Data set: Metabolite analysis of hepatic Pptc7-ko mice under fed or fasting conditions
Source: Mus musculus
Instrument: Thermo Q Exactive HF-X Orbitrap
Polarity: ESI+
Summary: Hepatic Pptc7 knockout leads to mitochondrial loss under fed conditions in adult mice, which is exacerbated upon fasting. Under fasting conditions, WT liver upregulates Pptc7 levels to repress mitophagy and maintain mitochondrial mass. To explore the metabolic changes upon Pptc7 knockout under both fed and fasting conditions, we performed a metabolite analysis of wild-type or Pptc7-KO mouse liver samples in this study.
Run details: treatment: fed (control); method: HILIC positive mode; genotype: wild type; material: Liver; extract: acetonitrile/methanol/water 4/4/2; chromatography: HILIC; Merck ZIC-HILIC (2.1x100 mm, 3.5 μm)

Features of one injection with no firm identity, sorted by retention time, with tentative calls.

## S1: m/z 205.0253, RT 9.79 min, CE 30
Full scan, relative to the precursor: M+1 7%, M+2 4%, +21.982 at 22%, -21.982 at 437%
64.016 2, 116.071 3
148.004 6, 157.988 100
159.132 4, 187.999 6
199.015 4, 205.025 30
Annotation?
Main product ions: 187.999 C4H7NNaO4S+, 157.988 C3H5NNaO3S+, 148.004 C2H7NNaO3S+. Tentatively 2-[(2-aminoacetyl)amino]ethanesulfonic acid, NCC(=O)NCCS(=O)(=O)O (C4H10N2O4S, [M+Na]+). Estimated probability 0.70.
Chance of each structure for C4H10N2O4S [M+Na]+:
- 2-[(2-aminoacetyl)amino]ethanesulfonic acid, NCC(=O)NCCS(=O)(=O)O, p=70%
- something else, p=30%

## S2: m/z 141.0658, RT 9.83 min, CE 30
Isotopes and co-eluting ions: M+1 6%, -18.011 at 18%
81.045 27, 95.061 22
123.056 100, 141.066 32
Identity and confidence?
Losses from the precursor: H2O to 123.056, CH2O2 to 95.061, C2H4O2 to 81.045. Tentatively imidazole propionate, O=C(O)CCc1c[nH]cn1 (C6H8N2O2, [M+H]+). Class: Azoles. Estimated probability 0.53.
Chance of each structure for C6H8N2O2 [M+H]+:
- imidazole propionate, O=C(O)CCc1c[nH]cn1, p=53%
- 2-(1,2-dihydropyrazin-2-yl)acetic acid, O=C(O)CC1C=NC=CN1, p=5%
- something else, p=42%

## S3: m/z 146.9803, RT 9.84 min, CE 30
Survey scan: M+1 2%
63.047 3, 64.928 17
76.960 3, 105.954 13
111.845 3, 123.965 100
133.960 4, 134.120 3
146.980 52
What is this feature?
Probably not a sample metabolite as such: magnesium adduct ion, MgC2H4N2O2Cl+. Estimated probability 0.69.

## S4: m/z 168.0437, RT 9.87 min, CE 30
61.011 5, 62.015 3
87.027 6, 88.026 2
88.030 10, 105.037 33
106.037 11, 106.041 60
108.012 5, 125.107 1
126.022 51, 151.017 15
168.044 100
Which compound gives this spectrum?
Ion formula C3H10N3O3S+; adduct and structure open. The spectrum may be mixed.

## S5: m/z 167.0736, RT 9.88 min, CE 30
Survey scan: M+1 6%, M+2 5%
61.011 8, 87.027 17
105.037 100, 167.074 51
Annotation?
Main product ions: 105.037 C4H9OS+, 87.027 C4H7S+, 61.011 C2H5S+. [M+H]+ of C6H14O3S, probably 2-[2-(2-hydroxyethylsulfanyl)ethoxy]ethanol, OCCOCCSCCO. Estimated probability 0.71.
Chance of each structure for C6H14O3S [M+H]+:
- 2-[2-(2-hydroxyethylsulfanyl)ethoxy]ethanol, OCCOCCSCCO, p=71%
- something else, p=29%

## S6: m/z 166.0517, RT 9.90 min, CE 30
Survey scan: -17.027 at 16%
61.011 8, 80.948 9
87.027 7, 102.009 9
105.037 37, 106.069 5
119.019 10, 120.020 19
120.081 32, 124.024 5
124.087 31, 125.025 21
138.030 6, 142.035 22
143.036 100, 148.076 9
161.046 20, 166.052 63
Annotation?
Not annotated.

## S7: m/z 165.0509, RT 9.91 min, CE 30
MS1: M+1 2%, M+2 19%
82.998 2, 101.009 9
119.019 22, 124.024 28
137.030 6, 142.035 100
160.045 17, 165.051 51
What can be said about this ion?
Probably not a sample metabolite as such: magnesium adduct ion, MgC6H9N2O2+. Estimated probability 0.94.

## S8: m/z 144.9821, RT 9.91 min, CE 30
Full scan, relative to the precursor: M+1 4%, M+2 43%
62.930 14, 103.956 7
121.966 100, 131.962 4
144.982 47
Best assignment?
Likely inorganic or metal-containing ion. Estimated probability 0.80.

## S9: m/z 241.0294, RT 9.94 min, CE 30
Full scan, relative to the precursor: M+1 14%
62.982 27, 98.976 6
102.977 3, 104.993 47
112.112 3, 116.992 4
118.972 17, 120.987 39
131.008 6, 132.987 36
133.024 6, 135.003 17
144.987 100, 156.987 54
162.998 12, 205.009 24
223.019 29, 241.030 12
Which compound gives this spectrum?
Losses from the precursor: H2O to 223.019, 2 H2O to 205.009. Formula candidates: C7H14O5PS+ (score 0.19, explains 83%).

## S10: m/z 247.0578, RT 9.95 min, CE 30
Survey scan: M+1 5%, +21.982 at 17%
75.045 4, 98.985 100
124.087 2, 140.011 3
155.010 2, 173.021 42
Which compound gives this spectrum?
[M+H]+ of C6H15O8P, probably glycero-3-phospho-(1'-glycerol), O=P(O)(OCC(O)CO)OCC(O)CO. Estimated probability 0.72.
Chance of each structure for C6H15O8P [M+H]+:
- glycero-3-phospho-(1'-glycerol), O=P(O)(OCC(O)CO)OCC(O)CO, p=72%
- O=P(O)(OCC(O)CO)OC(CO)CO, p=4%
- something else, p=24%

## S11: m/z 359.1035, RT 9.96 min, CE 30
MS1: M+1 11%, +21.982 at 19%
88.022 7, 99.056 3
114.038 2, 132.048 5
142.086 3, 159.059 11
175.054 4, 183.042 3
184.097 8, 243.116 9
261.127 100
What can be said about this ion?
Losses from the precursor: H3PO4 to 261.127. Fragment formulas: 261.127 C11H21N2O3S+, 159.059 C6H11N2OS+. [M+H]+ of C11H23N2O7PS, probably Phosphopantetheine, CC(C)(COP(=O)(O)O)C(O)C(=O)NCCC(=O)NCCS. Class: Organic phosphoric acids and derivatives. Estimated probability 0.80.
Chance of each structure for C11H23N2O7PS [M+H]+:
- Phosphopantetheine, CC(C)(COP(=O)(O)O)C(O)C(=O)NCCC(=O)NCCS, p=80%
- something else, p=20%

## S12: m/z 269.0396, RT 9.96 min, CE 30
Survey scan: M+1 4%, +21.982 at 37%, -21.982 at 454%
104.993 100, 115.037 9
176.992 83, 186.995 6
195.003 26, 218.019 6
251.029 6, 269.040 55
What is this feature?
Ion formula C6H15NaO8P+; adduct and structure open. Estimated probability 0.98.

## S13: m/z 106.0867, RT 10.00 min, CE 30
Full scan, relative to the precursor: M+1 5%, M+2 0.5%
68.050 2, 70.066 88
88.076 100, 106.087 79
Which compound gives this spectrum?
Losses from the precursor: H2O to 88.076, 2 H2O to 70.066. Tentatively Diethanolamine, OCCNCCO (C4H11NO2, [M+H]+). Class: Organonitrogen compounds. Estimated probability 0.62.
Chance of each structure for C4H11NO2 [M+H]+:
- Diethanolamine, OCCNCCO, p=62%
- something else, p=38%

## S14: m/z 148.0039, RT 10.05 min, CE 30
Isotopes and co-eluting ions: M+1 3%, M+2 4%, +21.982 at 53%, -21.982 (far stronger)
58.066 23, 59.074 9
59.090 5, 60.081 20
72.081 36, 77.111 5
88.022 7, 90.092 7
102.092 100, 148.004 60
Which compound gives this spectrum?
Best ion formula, uncertain: C2H7NNaO3S+.

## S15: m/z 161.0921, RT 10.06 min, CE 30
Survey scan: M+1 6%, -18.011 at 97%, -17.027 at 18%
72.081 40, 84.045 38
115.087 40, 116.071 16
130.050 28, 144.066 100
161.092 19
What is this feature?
Losses from the precursor: NH3 to 144.066, CH5N to 130.050, CH3NO to 116.071, CH2O2 to 115.087. Tentatively N5-methylglutamine, CNC(=O)CCC(N)C(=O)O (C6H12N2O3, [M+H]+). Class: Carboxylic acids and derivatives. Estimated probability 0.68.
Chance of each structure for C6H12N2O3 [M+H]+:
- N5-methylglutamine, CNC(=O)CCC(N)C(=O)O, p=68%
- something else, p=32%

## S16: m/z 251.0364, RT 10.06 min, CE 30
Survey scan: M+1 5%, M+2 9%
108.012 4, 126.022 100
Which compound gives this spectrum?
Ion formula C4H15N2O6S2+; adduct and structure open. Estimated probability 0.94.

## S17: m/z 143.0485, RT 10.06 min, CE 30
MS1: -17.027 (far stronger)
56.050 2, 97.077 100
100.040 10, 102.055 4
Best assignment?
Ion formula C2H11N2O3S+; adduct and structure open. This scan alone may not settle the call. Much of the strong signal is not assigned to this ion.

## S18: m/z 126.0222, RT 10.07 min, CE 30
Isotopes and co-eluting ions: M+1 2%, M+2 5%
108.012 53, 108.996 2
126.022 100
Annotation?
Losses from the precursor: H2O to 108.012. [M+H]+ of C2H7NO3S; probably Taurine, NCCS(=O)(=O)O or a near isomer. Class: Organic sulfonic acids and derivatives. Estimated probability 0.83.
Chance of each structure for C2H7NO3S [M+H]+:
- Taurine, NCCS(=O)(=O)O, p=47%
- something else, p=53%

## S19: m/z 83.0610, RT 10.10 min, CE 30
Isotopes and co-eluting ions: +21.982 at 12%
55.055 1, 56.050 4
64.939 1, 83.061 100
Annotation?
Losses from the precursor: HCN to 56.050. C4H7N2+; most likely C4H6N2 as [M+H]+. No structure assigned. Estimated probability 0.84.
Chance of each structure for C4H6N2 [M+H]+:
- Fomepizole, Cc1cn[nH]c1, p=21%
- 1-Methylimidazole, Cn1ccnc1, p=7%
- 2-Methylimidazole, Cc1ncc[nH]1, p=7%
- 4-methylimidazole, Cc1cnc[nH]1, p=6%
- N-methylpyrazole, Cn1cccn1, p=4%
- something else, p=55%

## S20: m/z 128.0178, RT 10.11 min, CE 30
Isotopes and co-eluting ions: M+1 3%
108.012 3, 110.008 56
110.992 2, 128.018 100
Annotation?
Losses from the precursor: H2O to 110.008. Fragment formulas: 110.008 C2H5FNOS+, 108.012 C2H6NO2S+. Best ion formula, uncertain: C2H7FNO2S+. Estimated probability 0.58.
Chance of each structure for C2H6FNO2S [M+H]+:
- 2-aminoethanesulfonyl fluoride, NCCS(=O)(=O)F, p=33%
- something else, p=67%

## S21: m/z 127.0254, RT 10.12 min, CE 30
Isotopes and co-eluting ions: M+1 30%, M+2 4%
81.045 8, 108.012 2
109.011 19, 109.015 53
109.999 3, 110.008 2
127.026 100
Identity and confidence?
Losses from the precursor: H2O to 109.015. Ion formula C2H8NO3S+; adduct and structure open. What was isolated is the M+1 isotope of that ion.

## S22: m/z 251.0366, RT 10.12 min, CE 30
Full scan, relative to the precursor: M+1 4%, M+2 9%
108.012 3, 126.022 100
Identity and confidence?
Ion formula C4H15N2O6S2+; adduct and structure open. Estimated probability 0.94.

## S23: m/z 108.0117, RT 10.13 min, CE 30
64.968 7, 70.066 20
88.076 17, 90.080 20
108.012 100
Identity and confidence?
Best ion formula, uncertain: C2H6NO2S+. Another ion of the same compound would help confirm this.

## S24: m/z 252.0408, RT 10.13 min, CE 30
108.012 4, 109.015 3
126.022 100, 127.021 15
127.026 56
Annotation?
Best ion formula, uncertain: C4H15N2O6S2+. What was isolated is the M+1 isotope of that ion. Estimated probability 0.72.

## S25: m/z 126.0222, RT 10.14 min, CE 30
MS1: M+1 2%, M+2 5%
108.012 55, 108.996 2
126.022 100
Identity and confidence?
Losses from the precursor: H2O to 108.012. C2H8NO3S+; most likely C2H7NO3S as [M+H]+. No structure assigned. Estimated probability 0.89.
Chance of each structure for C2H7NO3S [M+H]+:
- Taurine, NCCS(=O)(=O)O, p=34%
- something else, p=66%
